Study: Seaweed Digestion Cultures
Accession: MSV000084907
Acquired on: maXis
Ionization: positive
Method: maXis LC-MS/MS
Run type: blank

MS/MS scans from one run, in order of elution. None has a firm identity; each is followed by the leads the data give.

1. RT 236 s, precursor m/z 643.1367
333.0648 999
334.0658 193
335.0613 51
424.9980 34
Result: Best ion formula, uncertain: C24H28N8NaO8S2+.

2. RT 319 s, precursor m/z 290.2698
79.0574 59
81.0705 40 C6H9+
83.0879 90
88.0775 92
91.0535 48 C7H7+
118.0876 128 C5H12NO2+
118.1247 125
242.2483 999 C15H32NO+
243.2520 165
270.2405 79
272.2622 50
290.2686 397 precursor
Result: Best ion formula, uncertain: C16H36NO3+. Another ion of the same compound would help confirm this.

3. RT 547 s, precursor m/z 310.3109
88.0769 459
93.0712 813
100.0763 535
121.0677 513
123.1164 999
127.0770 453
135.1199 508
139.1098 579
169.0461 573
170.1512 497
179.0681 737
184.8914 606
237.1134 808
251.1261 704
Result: Best ion formula, uncertain: C20H40NO+. Much of the strong signal is not assigned to this ion.

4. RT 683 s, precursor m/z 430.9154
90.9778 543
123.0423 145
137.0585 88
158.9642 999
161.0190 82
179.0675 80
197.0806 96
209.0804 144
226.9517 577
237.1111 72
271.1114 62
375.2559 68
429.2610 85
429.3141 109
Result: Likely inorganic or metal-containing ion. This scan alone may not settle the call.

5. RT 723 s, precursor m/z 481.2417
90.9774 514
123.0423 876
181.0828 418 C8H14NaO3+
193.0840 492 C9H14NaO3+
195.1019 514 C11H15O3+
209.0753 400
216.9229 480
223.0936 468 C10H16NaO4+
235.1324 431
237.1104 897
291.1587 389
293.1380 421
295.1509 472 C14H24NaO5+
479.2426 999
Result: C23H38NaO9+; most likely C23H38O9 as [M+Na]+. No structure assigned.

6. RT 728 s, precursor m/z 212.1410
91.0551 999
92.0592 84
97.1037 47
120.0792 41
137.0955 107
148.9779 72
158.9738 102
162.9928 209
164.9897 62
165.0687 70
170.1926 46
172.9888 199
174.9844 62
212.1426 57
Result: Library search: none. Formula candidates: C8H23NO3P+ (33% of fragment height). Fragments with one fitting formula: 91.0551 C7H7+.
